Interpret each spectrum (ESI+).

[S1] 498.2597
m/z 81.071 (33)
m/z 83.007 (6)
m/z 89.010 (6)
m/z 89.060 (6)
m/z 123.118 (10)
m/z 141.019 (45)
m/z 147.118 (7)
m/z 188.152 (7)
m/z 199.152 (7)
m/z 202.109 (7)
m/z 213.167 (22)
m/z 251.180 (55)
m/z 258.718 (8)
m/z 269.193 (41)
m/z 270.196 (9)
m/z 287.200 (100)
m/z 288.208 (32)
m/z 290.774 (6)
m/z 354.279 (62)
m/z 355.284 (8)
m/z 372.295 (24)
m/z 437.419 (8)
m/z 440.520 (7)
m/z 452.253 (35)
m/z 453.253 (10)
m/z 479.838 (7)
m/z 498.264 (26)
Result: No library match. No formula scored well. Losses from the precursor: CH2O2 to 452.253. Small ions: 147.118 C11H15+, 89.060 C4H9O2+, 81.071 C6H9+. RT = 202 s

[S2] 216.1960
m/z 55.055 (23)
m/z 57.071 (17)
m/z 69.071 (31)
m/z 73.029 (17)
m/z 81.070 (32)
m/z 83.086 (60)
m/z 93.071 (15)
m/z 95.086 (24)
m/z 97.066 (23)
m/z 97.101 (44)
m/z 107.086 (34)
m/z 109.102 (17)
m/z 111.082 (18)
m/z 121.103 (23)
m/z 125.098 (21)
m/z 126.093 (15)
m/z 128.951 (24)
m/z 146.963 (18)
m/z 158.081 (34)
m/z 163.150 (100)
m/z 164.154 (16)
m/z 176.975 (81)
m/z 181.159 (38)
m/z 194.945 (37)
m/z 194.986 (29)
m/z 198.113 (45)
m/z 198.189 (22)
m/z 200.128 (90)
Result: Ion formula C12H26NO2+; adduct and structure open. RT = 202 s

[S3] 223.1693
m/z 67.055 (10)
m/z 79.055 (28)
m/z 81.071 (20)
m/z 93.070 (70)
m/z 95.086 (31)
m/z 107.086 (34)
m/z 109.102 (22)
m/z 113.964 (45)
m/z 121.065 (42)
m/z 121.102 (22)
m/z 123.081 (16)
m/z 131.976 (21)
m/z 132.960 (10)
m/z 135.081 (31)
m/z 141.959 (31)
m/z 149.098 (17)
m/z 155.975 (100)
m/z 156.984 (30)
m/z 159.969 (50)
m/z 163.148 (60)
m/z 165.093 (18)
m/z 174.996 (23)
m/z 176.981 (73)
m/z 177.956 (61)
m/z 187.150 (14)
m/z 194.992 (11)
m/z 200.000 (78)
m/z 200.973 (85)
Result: Ion formula C14H23O2+; adduct and structure open. Much of the strong signal is not assigned to this ion. RT = 203 s

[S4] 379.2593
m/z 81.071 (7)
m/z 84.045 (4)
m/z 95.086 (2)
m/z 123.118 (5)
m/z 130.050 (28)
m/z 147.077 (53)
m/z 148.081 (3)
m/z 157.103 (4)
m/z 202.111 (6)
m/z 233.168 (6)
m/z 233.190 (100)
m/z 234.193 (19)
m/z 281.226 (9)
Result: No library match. Tentative formulas, best first: C21H35N2O4+ (70% of fragment height). Top candidate: [M+H]+ of C21H34N2O4. Assuming C21H35N2O4+: fragment formulas: 233.190 C16H25O+, 147.077 C5H11N2O3+, 130.050 C5H8NO3+, 84.045 C4H6NO+, 81.071 C6H9+. RT = 203 s

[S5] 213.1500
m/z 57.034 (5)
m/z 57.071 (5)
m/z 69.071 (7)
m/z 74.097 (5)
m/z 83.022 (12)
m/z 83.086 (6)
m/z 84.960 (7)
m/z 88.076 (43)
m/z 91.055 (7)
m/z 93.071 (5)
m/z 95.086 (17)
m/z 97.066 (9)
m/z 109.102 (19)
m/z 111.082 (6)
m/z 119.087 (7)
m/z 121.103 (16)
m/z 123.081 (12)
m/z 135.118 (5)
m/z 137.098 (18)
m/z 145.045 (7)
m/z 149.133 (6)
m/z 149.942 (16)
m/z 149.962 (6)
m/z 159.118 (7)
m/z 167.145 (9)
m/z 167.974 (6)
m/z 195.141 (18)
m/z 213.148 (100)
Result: Tentative composition C12H21O3+. A better scan would help confirm this. RT = 203 s

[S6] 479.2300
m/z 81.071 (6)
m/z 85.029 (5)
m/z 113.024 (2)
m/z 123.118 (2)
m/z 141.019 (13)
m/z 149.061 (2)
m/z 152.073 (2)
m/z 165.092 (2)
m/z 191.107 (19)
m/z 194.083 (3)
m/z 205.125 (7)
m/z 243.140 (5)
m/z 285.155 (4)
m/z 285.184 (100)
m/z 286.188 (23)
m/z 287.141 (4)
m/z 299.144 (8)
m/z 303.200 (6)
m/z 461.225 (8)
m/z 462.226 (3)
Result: Tentative composition C25H35O9+. A better scan would help confirm this. RT = 204 s.
Assigned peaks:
- 81.071: C6H9+
- 85.029: C4H5O2+
- 141.019: C6H5O4+
- 191.107: C12H15O2+
- 285.184: C19H25O2+
- 299.144: C22H19O+

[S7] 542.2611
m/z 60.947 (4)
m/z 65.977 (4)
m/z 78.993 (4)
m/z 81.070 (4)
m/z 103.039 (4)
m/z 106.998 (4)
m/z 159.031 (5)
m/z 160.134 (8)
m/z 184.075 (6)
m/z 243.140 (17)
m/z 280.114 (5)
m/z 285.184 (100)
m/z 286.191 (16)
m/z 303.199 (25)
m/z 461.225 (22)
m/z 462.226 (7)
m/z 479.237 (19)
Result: Tentative composition C26H40NO11+. RT = 204 s.
Assigned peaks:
- 81.070: C6H9+
- 103.039: C4H7O3+
- 184.075: C12H10NO+
- 280.114: C21H14N+
- 285.184: C19H25O2+
- 461.225: C21H35NO10+•
- 479.237: C21H37NO11+•

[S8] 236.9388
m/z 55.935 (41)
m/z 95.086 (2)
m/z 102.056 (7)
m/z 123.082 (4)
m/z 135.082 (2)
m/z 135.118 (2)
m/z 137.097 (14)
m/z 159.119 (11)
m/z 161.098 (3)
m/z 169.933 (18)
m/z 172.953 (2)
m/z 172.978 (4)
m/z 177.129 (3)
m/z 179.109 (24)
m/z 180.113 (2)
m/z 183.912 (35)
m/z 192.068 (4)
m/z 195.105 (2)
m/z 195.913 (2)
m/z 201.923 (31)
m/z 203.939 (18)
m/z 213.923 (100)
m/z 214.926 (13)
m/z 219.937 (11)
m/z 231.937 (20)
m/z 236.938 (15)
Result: Likely inorganic or metal-containing ion. RT = 205 s

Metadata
Species: Homo sapiens
MS platform: Q Exactive
Preparation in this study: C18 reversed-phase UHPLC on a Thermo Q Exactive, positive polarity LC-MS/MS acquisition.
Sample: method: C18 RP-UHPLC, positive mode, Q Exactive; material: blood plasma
Project: ONR HumanStudy
Repository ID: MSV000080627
